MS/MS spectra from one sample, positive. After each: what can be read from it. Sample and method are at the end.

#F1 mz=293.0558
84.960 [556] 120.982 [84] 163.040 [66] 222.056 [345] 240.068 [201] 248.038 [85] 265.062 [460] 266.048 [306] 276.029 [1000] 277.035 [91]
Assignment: Likely iron adduct ion: FeC10H18N2O3Na+. RT 0.9 min.

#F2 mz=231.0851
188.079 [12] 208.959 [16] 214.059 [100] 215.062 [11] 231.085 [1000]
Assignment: Tentative composition C9H12N4NaO2+. RT 0.9 min.
Annotated peaks: 231.085 = C9H12N4NaO2+ precursor | 214.059 = C9H9N3NaO2+ loss of NH3 | 188.079 = C8H11N3NaO+ loss of HNCO

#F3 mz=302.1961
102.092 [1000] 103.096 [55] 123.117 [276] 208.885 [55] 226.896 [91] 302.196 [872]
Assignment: Tentatively CC1(C)CC(OC(=O)CCC(=O)O)CC(C)(C)N1CCO (C15H27NO5, [M+H]+). RT 0.9 min.
Ranked candidates for C15H27NO5 [M+H]+: 0.63 CC1(C)CC(OC(=O)CCC(=O)O)CC(C)(C)N1CCO | 0.05 CC1(C)CC(O)CC(C)(C)N1CCOC(=O)CCC(=O)O | 0.04 CCON1C(C)(C)CC(OC(=O)CCC(=O)O)CC1(C)C | 0.03 CC(O)N1C(C)(C)CC(OC(=O)CCC(=O)O)CC1(C)C | 0.25 something else
Annotated peaks: 302.196 = C15H28NO5+ precursor | 123.117 = C9H15+ loss of C6H13NO5 | 102.092 = C5H12NO+

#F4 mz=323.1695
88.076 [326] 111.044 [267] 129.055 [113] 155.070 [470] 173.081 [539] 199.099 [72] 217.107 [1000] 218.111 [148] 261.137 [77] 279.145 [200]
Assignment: Tentative composition C14H27O8+. RT 0.9 min.
Annotated peaks: 279.145 = C12H23O7+ loss of C2H4O | 261.137 = C12H21O6+ loss of C2H6O2 | 217.107 = C10H17O5+ loss of C4H10O3 | 129.055 = C6H9O3+ loss of C8H18O5 | 111.044 = C6H7O2+

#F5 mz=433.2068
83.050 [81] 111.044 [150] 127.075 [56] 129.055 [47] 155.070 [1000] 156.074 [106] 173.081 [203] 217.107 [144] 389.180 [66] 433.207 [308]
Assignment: Tentatively 1,4,7,14,17,20-hexaoxacyclohexacosane-8,13,21,26-tetrone, O=C1CCCCC(=O)OCCOCCOC(=O)CCCCC(=O)OCCOCCO1 (C20H32O10, [M+H]+). Likely class: Carboxylic acids and derivatives. RT 0.9 min.
Ranked candidates for C20H32O10 [M+H]+: 0.67 1,4,7,14,17,20-hexaoxacyclohexacosane-8,13,21,26-tetrone, O=C1CCCCC(=O)OCCOCCOC(=O)CCCCC(=O)OCCOCCO1 | 0.33 something else
Annotated peaks: 433.207 = C20H33O10+ precursor | 389.180 = C18H29O9+ loss of C2H4O | 217.107 = C10H17O5+ | 129.055 = C6H9O3+ | 127.075 = C7H11O2+ | 111.044 = C6H7O2+ | 83.050 = C5H7O+

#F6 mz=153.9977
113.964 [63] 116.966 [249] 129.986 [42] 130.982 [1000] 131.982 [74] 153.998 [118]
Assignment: Likely inorganic or metal-containing ion. RT 0.9 min.

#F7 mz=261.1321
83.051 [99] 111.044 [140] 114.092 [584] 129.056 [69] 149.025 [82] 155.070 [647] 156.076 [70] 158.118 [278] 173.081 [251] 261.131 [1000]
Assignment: Tentatively pentaethylene glycol, OCCOCCOCCOCCOCCO or a related isomer (C10H22O6, [M+Na]+). Another ion of the same compound would help confirm this. RT 0.9 min.
Annotated peaks: 261.131 = C10H22NaO6+ precursor | 129.056 = C6H9O3+ loss of C4H13NaO3 | 111.044 = C6H7O2+ loss of C4H15NaO4 | 83.051 = C5H7O+ loss of C5H15NaO5

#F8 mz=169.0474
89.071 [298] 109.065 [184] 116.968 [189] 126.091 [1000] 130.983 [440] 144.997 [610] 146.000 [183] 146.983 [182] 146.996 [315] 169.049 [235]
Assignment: Small ions: 89.071 C3H9N2O+. No confident formula. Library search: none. RT 0.9 min.

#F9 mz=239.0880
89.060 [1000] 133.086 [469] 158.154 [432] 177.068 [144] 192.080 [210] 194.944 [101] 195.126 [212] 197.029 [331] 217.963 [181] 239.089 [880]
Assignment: The ion is C10H16NaO5+. Another ion of the same compound would help confirm this. RT 0.9 min.

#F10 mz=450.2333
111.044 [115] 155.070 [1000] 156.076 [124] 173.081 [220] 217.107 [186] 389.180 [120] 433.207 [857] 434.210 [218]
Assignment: [M+NH4]+ of C20H32O10, probably 1,4,7,14,17,20-hexaoxacyclohexacosane-8,13,21,26-tetrone, O=C1CCCCC(=O)OCCOCCOC(=O)CCCCC(=O)OCCOCCO1. Likely class: Carboxylic acids and derivatives. RT 0.9 min.
Ranked candidates for C20H32O10 [M+NH4]+: 0.74 1,4,7,14,17,20-hexaoxacyclohexacosane-8,13,21,26-tetrone, O=C1CCCCC(=O)OCCOCCOC(=O)CCCCC(=O)OCCOCCO1 | 0.26 something else
Annotated peaks: 433.207 = C20H33O10+ loss of NH3 | 389.180 = C18H29O9+ loss of C2H7NO | 217.107 = C10H17O5+ | 111.044 = C6H7O2+

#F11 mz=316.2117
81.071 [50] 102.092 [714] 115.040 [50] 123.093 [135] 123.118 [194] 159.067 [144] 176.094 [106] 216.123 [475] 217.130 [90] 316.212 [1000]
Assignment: Tentatively COC(=O)CCC(=O)OCCN1C(C)(C)CC(O)CC1(C)C (C16H29NO5, [M+H]+). Likely class: Fatty Acyls. RT 0.9 min.
Ranked candidates for C16H29NO5 [M+H]+: 0.61 COC(=O)CCC(=O)OCCN1C(C)(C)CC(O)CC1(C)C | 0.07 C=C(CC(=O)OC)OOCCN1C(C)(C)CC(O)CC1(C)C | 0.05 COC(=O)CCC(=O)OCCN1C(C)(C)CCC(O)C1(C)C | 0.27 something else
Annotated peaks: 316.212 = C16H30NO5+ precursor | 216.123 = C10H18NO4+ loss of C6H12O | 176.094 = C7H14NO4+ loss of C9H16O | 159.067 = C7H11O4+ loss of C9H19NO | 123.118 = C9H15+ loss of C7H15NO5 | 115.040 = C5H7O3+ | 102.092 = C5H12NO+ | 81.071 = C6H9+

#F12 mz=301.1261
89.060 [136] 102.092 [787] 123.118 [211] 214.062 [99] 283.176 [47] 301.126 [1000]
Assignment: Likely formula C13H18N4O3 ([M+Na]+, ion C13H18N4NaO3+). Another ion of the same compound would help confirm this. RT 0.9 min.
Annotated peaks: 301.126 = C13H18N4NaO3+ precursor | 214.062 = C11H8N3O2+ loss of C2H10NNaO | 123.118 = C9H15+ loss of C4H3N4NaO3 | 102.092 = C5H12NO+ loss of C8H6N3NaO2

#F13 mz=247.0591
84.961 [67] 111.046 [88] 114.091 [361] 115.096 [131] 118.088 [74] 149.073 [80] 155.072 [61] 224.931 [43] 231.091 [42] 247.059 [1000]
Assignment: The ion is C9H12KN4O2+. Another ion of the same compound would help confirm this. RT 0.9 min.

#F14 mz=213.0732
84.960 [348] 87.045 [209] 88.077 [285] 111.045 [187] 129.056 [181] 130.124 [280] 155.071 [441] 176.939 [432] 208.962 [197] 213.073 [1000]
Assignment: Tentative composition C8H14NaO5+. The call may need more than this one scan. RT 0.9 min.

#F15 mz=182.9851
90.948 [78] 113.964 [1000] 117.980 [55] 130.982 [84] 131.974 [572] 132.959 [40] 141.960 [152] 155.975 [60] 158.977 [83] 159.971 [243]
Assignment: Likely inorganic or metal-containing ion. RT 0.9 min.

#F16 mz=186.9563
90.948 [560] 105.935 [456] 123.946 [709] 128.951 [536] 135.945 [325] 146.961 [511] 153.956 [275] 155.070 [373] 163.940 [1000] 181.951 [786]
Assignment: Likely inorganic or metal-containing ion. RT 1.0 min.

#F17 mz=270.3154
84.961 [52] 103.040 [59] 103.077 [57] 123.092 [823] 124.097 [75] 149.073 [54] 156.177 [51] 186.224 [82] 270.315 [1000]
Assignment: Tentative composition C18H40N+. This scan alone may not settle the call. RT 1.0 min.

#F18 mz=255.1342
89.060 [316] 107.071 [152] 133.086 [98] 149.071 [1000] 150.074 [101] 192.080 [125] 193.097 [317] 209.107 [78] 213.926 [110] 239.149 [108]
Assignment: Tentatively Cc1ccc(NC(=O)OCCOCCO)cc1N or a related isomer (C12H18N2O4, [M+H]+). Likely class: Benzene and substituted derivatives. RT 1.0 min.
Ranked candidates for C12H18N2O4 [M+H]+: 0.39 Cc1ccc(NC(=O)OCCOCCO)cc1N | 0.21 Cc1ccc(N)cc1NC(=O)OCCOCCO | 0.15 Cc1c(N)cccc1NC(=O)OCCOCCO | 0.25 something else
Annotated peaks: 193.097 = C10H13N2O2+ loss of C2H6O2 | 149.071 = C8H9N2O+ loss of C4H10O3 | 107.071 = C4H11O3+ loss of C8H8N2O | 89.060 = C4H9O2+ loss of C8H10N2O2

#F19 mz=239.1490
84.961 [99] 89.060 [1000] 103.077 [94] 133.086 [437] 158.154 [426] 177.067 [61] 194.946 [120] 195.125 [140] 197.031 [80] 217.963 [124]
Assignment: Likely formula C10H22O6 ([M+H]+, ion C10H23O6+). RT 1.0 min.
Ranked candidates for C10H22O6 [M+H]+: 0.42 pentaethylene glycol, OCCOCCOCCOCCOCCO | 0.58 something else
Annotated peaks: 195.125 = C8H19O5+ loss of C2H4O | 103.077 = C5H11O2+ loss of C5H12O4 | 89.060 = C4H9O2+ loss of C6H14O4

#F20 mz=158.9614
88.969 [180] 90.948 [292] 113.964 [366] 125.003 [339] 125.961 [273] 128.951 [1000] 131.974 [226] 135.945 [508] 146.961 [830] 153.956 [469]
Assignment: Likely inorganic or metal-containing ion. RT 1.0 min.

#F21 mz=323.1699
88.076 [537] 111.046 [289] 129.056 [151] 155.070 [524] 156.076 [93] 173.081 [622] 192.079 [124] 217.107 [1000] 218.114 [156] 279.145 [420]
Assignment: Tentative composition C14H27O8+. RT 1.0 min.
Annotated peaks: 279.145 = C12H23O7+ loss of C2H4O | 217.107 = C10H17O5+ loss of C4H10O3 | 129.056 = C6H9O3+ loss of C8H18O5 | 111.046 = C6H7O2+

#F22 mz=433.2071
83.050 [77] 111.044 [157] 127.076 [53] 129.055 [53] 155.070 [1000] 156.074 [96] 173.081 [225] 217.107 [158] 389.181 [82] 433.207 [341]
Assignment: Tentatively 1,4,7,14,17,20-hexaoxacyclohexacosane-8,13,21,26-tetrone, O=C1CCCCC(=O)OCCOCCOC(=O)CCCCC(=O)OCCOCCO1 (C20H32O10, [M+H]+). Likely class: Carboxylic acids and derivatives. RT 1.0 min.
Ranked candidates for C20H32O10 [M+H]+: 0.67 1,4,7,14,17,20-hexaoxacyclohexacosane-8,13,21,26-tetrone, O=C1CCCCC(=O)OCCOCCOC(=O)CCCCC(=O)OCCOCCO1 | 0.33 something else
Annotated peaks: 433.207 = C20H33O10+ precursor | 389.181 = C18H29O9+ loss of C2H4O | 217.107 = C10H17O5+ | 129.055 = C6H9O3+ | 127.076 = C7H11O2+ | 111.044 = C6H7O2+ | 83.050 = C5H7O+

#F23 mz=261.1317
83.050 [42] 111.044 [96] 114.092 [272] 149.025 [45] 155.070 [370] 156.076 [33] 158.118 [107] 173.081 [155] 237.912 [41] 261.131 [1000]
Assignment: Likely formula C10H22O6 ([M+Na]+, ion C10H22NaO6+). Another ion of the same compound would help confirm this. RT 1.0 min.
Annotated peaks: 261.131 = C10H22NaO6+ precursor | 111.044 = C6H7O2+ loss of C4H15NaO4 | 83.050 = C5H7O+ loss of C5H15NaO5

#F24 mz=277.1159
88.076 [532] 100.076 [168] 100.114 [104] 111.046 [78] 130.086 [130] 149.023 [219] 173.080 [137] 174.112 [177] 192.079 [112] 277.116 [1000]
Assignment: Small ions: 100.114 C6H14N+, 88.076 C4H10NO+. No confident formula. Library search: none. RT 1.0 min.

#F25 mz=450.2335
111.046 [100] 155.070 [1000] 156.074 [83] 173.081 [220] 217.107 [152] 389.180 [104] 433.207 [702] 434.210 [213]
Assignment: [M+NH4]+ of C20H32O10, probably 1,4,7,14,17,20-hexaoxacyclohexacosane-8,13,21,26-tetrone, O=C1CCCCC(=O)OCCOCCOC(=O)CCCCC(=O)OCCOCCO1. Likely class: Carboxylic acids and derivatives. RT 1.0 min.
Ranked candidates for C20H32O10 [M+NH4]+: 0.74 1,4,7,14,17,20-hexaoxacyclohexacosane-8,13,21,26-tetrone, O=C1CCCCC(=O)OCCOCCOC(=O)CCCCC(=O)OCCOCCO1 | 0.26 something else
Annotated peaks: 433.207 = C20H33O10+ loss of NH3 | 389.180 = C18H29O9+ loss of C2H7NO | 217.107 = C10H17O5+ | 111.046 = C6H7O2+

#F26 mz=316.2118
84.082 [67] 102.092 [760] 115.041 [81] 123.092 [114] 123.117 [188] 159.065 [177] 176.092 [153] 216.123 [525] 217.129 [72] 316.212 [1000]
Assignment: Tentatively COC(=O)CCC(=O)OCCN1C(C)(C)CC(O)CC1(C)C (C16H29NO5, [M+H]+). Likely class: Fatty Acyls. RT 1.0 min.
Ranked candidates for C16H29NO5 [M+H]+: 0.61 COC(=O)CCC(=O)OCCN1C(C)(C)CC(O)CC1(C)C | 0.07 C=C(CC(=O)OC)OOCCN1C(C)(C)CC(O)CC1(C)C | 0.05 COC(=O)CCC(=O)OCCN1C(C)(C)CCC(O)C1(C)C | 0.27 something else
Annotated peaks: 316.212 = C16H30NO5+ precursor | 216.123 = C10H18NO4+ loss of C6H12O | 176.092 = C7H14NO4+ loss of C9H16O | 159.065 = C7H11O4+ loss of C9H19NO | 123.117 = C9H15+ loss of C7H15NO5 | 115.041 = C5H7O3+ | 102.092 = C5H12NO+ | 84.082 = C5H10N+

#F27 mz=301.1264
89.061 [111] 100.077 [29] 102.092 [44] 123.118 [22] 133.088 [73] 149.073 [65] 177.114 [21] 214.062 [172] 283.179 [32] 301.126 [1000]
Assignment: Likely formula C13H18N4O3 ([M+Na]+, ion C13H18N4NaO3+). Another ion of the same compound would help confirm this. RT 1.0 min.
Annotated peaks: 301.126 = C13H18N4NaO3+ precursor | 214.062 = C11H8N3O2+ loss of C2H10NNaO | 149.073 = C8H9N2O+ loss of C5H9N2NaO2 | 123.118 = C9H15+ loss of C4H3N4NaO3 | 102.092 = C5H12NO+ loss of C8H6N3NaO2 | 100.077 = C5H10NO+

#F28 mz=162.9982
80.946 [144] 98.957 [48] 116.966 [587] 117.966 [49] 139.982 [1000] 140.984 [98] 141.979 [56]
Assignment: Likely inorganic or metal-containing ion. RT 1.0 min.

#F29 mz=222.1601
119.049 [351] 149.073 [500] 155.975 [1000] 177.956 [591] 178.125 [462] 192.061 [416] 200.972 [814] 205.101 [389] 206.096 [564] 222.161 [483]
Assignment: Likely formula C12H19N3O ([M+H]+, ion C12H20N3O+). Some main peaks are unassigned, so the spectrum may be mixed. RT 1.0 min.

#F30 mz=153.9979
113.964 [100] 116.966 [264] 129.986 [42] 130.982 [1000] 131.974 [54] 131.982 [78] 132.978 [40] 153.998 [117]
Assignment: Likely inorganic or metal-containing ion. RT 1.0 min.

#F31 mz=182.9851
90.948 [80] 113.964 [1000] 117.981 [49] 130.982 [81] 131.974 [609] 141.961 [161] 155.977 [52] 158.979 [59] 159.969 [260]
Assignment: Likely inorganic or metal-containing ion. RT 1.0 min.

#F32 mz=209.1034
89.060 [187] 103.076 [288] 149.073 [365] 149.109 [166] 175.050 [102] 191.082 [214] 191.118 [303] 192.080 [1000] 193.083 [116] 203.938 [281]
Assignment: The ion is C9H13N4O2+. This scan alone may not settle the call. RT 1.0 min.
Ranked candidates: 0.17 [3-(carbamoylamino)-4-methylphenyl]urea, Cc1ccc(NC(N)=O)cc1NC(N)=O as [M+H]+ | 0.05 [3-(carbamoylamino)-2-methylphenyl]urea, Cc1c(NC(N)=O)cccc1NC(N)=O as [M+H]+ | 0.05 (3-isocyanato-4-methylphenyl)urea, Cc1ccc(NC(N)=O)cc1N=C=O as [M+NH4]+ | 0.73 something else
Annotated peaks: 192.080 = C9H10N3O2+ loss of NH3 | 149.073 = C8H9N2O+ loss of CH4N2O | 103.076 = C5H11O2+ loss of C4H2N4

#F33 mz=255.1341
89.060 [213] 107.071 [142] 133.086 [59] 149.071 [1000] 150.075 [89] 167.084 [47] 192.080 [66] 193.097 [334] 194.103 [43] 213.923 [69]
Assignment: Tentatively Cc1ccc(NC(=O)OCCOCCO)cc1N or a related isomer (C12H18N2O4, [M+H]+). Likely class: Benzene and substituted derivatives. RT 1.1 min.
Ranked candidates for C12H18N2O4 [M+H]+: 0.39 Cc1ccc(NC(=O)OCCOCCO)cc1N | 0.21 Cc1ccc(N)cc1NC(=O)OCCOCCO | 0.15 Cc1c(N)cccc1NC(=O)OCCOCCO | 0.25 something else
Annotated peaks: 193.097 = C10H13N2O2+ loss of C2H6O2 | 167.084 = C8H11N2O2+ loss of C4H8O2 | 149.071 = C8H9N2O+ loss of C4H10O3 | 107.071 = C4H11O3+ loss of C8H8N2O | 89.060 = C4H9O2+ loss of C8H10N2O2

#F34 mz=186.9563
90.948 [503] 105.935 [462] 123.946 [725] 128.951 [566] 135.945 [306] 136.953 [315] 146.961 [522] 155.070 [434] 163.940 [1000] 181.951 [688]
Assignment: Likely inorganic or metal-containing ion. RT 1.1 min.

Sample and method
Organism or sample type: Homo sapiens
MS platform: Q Exactive
Preparation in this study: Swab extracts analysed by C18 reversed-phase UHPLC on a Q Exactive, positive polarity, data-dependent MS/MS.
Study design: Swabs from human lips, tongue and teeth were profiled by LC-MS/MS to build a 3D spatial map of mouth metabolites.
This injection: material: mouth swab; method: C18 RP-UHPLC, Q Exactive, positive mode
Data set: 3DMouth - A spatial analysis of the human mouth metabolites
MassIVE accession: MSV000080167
